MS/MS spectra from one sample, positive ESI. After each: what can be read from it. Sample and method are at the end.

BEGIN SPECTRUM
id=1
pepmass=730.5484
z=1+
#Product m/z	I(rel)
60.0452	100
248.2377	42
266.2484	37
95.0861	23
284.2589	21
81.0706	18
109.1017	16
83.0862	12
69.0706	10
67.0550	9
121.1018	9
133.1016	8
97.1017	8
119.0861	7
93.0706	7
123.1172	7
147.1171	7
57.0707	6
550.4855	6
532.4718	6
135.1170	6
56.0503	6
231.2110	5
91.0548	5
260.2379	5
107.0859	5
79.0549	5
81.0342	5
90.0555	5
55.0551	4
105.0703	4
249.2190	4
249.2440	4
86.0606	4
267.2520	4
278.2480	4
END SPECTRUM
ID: Fragments with one fitting formula: 147.1171 C11H15+, 135.1170 C10H15+, 133.1016 C10H13+, 123.1172 C9H15+, 119.0861 C9H11+, 109.1017 C8H13+, 97.1017 C7H13+, 95.0861 C7H11+, 93.0706 C7H9+, 91.0548 C7H7+, 83.0862 C6H11+, 81.0706 C6H9+, 69.0706 C5H9+, 67.0550 C5H7+, 60.0452 C2H6NO+, 57.0707 C4H9+, 56.0503 C3H6N+. Formula: undetermined. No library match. RT 494 s.

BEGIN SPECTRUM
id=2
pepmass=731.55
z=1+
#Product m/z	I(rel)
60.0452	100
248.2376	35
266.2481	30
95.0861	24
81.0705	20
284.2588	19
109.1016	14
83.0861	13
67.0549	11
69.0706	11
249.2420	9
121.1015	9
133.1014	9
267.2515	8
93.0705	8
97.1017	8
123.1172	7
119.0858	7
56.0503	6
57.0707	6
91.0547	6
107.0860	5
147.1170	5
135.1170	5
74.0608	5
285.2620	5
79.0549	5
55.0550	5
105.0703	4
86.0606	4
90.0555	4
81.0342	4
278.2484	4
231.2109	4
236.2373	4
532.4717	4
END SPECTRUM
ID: Probably HexCer 34:2;O4, C40H75NO10, as [M+H]+. What was isolated is the M+1 isotope of that ion. (p = 0.79). RT 494 s.

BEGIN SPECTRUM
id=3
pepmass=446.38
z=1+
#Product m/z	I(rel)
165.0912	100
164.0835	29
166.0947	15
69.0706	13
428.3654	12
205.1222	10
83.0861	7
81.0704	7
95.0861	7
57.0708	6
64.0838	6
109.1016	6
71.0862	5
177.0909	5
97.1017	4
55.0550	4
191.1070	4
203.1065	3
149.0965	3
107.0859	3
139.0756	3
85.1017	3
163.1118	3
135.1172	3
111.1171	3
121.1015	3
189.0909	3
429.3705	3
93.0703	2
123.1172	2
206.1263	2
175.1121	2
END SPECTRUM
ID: Fragments with one fitting formula: 109.1016 C8H13+, 95.0861 C7H11+, 83.0861 C6H11+, 81.0704 C6H9+, 71.0862 C5H11+, 69.0706 C5H9+, 57.0708 C4H9+. Formula: undetermined. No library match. RT 494 s.

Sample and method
Source: Euphorbiaceae
Acquired on: Q-Exactive Plus
Study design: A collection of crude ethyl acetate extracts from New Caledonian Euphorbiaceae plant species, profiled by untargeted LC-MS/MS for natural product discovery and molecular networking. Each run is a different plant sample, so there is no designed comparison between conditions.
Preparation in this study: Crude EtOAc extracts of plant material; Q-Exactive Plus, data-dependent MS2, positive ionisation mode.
Setting: New Caledonia
Method: Q-Exactive Plus, ddMS2, positive mode
Extract: ethyl acetate
Material: plant crude extract
Study: New Caledonian Euphorbiaceae part1
Keywords: euphorbiaceae, new-caledonia
Accession: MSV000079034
